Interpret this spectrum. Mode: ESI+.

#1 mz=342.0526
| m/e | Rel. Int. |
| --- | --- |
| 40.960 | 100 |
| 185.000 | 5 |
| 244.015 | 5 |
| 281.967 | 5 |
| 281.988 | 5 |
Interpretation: Reads as inorganic or metal-containing ion. Observed at 5.0 min.

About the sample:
Source: Homo sapiens
Instrument: ABI Sciex 6600 TripleTOF
Sample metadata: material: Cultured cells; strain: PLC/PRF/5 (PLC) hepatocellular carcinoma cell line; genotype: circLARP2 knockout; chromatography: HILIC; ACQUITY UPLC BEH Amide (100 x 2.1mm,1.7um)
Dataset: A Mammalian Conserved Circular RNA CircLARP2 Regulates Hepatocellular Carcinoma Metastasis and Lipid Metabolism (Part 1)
